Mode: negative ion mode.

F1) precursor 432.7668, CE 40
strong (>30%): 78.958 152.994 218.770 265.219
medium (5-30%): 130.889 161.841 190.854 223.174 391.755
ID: Likely inorganic or metal-containing ion. (p = 0.65). Observed at 9.6 min.

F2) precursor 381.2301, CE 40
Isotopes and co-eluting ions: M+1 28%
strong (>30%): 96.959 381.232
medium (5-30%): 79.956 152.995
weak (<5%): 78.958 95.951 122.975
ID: Tentatively 2-(2-tetradecoxyethoxy)ethyl hydrogen sulfate, CCCCCCCCCCCCCCOCCOCCOS(=O)(=O)O or a related isomer (C18H38O6S, [M-H]-). Class: Organic sulfuric acids and derivatives. (p = 0.51). Observed at 9.6 min.
Annotated peaks: 96.959: HO4S-; 122.975: C2H3O4S-; 381.232: C18H37O6S- (precursor)
Chance of each structure for C18H38O6S [M-H]-: 2-(2-tetradecoxyethoxy)ethyl hydrogen sulfate, CCCCCCCCCCCCCCOCCOCCOS(=O)(=O)O 0.51; none of these 0.49

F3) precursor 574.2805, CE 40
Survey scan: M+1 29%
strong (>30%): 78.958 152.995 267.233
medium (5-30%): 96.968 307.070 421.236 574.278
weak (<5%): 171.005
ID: Ion formula probably C27H45NO10P-. Another ion of the same compound would help confirm this. (p = 0.74). Observed at 9.6 min.
Annotated peaks: 78.958: O3P-; 96.968: H2O4P-; 152.995: C3H6O5P-; 267.233: C17H31O2-; 574.278: C27H45NO10P- (precursor)

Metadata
Source: Edwardsiella tarda
Mass spectrometer: Agilent 6470A
This injection: strain: ATCC 15947; material: Bacterial cells; treatment: control (no arginine); medium: M9 minimal medium; time: 5 h; sample source: Wild-type
Project: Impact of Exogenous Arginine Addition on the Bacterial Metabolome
